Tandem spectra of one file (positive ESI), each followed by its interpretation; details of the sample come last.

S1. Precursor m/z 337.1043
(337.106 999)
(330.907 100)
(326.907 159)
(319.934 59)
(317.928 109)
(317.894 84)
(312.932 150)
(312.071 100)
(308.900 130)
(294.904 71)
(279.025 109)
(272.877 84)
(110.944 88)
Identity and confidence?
Tentative composition C18H18NaO5+. Another ion of the same compound would help confirm this. Retention time: 5.4 min.

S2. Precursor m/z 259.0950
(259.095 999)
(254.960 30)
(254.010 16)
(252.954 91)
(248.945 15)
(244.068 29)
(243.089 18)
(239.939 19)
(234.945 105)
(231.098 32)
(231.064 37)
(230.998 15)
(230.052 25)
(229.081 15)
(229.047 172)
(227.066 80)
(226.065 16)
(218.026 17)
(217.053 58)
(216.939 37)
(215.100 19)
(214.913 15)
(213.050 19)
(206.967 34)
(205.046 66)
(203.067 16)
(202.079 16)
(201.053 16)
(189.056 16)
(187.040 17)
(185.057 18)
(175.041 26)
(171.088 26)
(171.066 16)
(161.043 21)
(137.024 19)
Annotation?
Composition C15H15O4+; not identified further. This scan alone may not settle the call. Retention time: 5.7 min.

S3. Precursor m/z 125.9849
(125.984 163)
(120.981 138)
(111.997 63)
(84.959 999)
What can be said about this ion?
Likely calcium adduct ion: CaC3H4NO2+. This scan alone may not settle the call. Estimated probability 0.77. Retention time: 5.0 min.

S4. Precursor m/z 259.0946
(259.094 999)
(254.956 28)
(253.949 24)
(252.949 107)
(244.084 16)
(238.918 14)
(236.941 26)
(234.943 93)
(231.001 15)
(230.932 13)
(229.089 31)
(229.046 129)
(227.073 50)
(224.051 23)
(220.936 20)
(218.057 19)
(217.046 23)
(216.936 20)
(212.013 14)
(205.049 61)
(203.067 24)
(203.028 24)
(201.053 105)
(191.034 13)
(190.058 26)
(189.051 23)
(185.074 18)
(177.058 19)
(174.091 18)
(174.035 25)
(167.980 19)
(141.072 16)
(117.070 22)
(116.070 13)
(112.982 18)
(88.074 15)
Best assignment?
Composition C15H15O4+; not identified further. This scan alone may not settle the call. Retention time: 4.7 min.

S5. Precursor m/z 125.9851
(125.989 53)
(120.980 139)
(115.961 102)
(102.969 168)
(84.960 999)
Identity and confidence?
Likely calcium adduct ion: CaC3H4NO2+. Estimated probability 0.65. Retention time: 5.0 min.

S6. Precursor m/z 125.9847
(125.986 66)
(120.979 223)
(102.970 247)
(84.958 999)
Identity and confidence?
Likely calcium adduct ion: CaC3H4NO2+. Estimated probability 0.89. Retention time: 4.7 min.

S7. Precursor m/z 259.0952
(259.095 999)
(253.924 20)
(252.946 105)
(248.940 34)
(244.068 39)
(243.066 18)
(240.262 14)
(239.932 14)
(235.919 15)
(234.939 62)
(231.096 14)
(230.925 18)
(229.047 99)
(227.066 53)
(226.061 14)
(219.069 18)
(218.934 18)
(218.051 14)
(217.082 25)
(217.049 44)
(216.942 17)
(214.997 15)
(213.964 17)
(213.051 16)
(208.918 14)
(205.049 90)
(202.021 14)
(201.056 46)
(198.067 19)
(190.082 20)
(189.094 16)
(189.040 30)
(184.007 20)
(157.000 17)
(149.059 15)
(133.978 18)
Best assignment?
Tentative composition C15H15O4+. This scan alone may not settle the call. Retention time: 5.8 min.

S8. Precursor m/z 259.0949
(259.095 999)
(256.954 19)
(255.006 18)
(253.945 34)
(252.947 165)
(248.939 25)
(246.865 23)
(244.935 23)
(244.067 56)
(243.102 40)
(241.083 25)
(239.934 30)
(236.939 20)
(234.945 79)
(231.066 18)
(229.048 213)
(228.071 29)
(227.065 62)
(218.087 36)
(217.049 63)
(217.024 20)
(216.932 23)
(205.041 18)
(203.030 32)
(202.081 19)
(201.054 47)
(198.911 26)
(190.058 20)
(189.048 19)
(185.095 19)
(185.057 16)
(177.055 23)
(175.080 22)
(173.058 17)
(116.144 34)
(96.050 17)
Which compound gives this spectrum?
Composition C15H15O4+; not identified further. This scan alone may not settle the call. Retention time: 5.6 min.

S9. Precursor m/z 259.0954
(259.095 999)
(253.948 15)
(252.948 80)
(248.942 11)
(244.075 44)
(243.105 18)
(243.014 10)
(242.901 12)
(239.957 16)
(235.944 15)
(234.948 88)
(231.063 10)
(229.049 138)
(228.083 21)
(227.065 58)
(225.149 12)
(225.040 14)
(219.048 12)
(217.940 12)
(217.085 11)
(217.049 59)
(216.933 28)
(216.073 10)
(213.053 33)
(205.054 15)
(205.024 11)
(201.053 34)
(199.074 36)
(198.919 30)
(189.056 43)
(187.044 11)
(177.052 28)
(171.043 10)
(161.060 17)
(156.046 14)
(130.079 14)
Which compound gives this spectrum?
Tentative composition C15H15O4+. Retention time: 4.8 min.

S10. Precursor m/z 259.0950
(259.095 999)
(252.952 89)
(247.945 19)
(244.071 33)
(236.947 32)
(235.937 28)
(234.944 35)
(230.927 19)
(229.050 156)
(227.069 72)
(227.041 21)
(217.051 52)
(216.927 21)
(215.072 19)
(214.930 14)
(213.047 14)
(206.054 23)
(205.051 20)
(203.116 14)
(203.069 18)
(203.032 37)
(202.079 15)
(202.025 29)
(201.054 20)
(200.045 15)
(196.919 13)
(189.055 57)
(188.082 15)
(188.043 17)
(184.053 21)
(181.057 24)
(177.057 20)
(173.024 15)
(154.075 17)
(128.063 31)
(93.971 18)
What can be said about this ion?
Tentative composition C15H15O4+. Estimated probability 0.66. Retention time: 4.7 min.
Peak assignments: 189.055 C11H9O3+ (C4H6O lost); 201.054 C12H9O3+ (C3H6O lost); 203.032 C11H7O4+ (C4H8 lost); 203.069 C12H11O3+ (C3H4O lost); 215.072 C13H11O3+ (C2H4O lost); 217.051 C12H9O4+ (C3H6 lost); 227.069 C14H11O3+ (CH4O lost); 229.050 C13H9O4+ (C2H6 lost); 259.095 C15H15O4+ precursor

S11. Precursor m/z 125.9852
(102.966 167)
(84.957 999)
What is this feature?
Likely calcium adduct ion: CaC3H4NO2+. This scan alone may not settle the call. Estimated probability 0.68. Retention time: 4.4 min.

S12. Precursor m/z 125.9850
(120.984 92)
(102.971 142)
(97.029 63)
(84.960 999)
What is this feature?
Likely calcium adduct ion: CaC3H4NO2+. Estimated probability 0.89. Retention time: 5.2 min.

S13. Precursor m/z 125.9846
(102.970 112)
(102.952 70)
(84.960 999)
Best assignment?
Likely inorganic or metal-containing ion. This scan alone may not settle the call. Estimated probability 0.64. Retention time: 4.7 min.

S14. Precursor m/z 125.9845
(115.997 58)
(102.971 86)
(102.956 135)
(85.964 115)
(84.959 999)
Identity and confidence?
Likely inorganic or metal-containing ion. This scan alone may not settle the call. Estimated probability 0.58. Retention time: 4.8 min.

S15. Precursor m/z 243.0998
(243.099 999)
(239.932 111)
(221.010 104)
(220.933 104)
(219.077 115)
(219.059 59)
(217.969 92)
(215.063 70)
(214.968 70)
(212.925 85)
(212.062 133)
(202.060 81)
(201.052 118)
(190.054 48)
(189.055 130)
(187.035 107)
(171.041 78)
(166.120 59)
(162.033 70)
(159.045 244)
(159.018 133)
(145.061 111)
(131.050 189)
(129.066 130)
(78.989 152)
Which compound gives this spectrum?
Composition C15H15O3+; not identified further. This scan alone may not settle the call. Retention time: 5.3 min.

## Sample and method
Species: Citrus sinensis
Acquired on: maXis 4G
Preparation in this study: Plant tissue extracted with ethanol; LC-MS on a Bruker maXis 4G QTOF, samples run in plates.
Run details: strain: Valencia; genotype: rootstock: Swingle; material: Leaf; hlb disease rating: 5
Dataset: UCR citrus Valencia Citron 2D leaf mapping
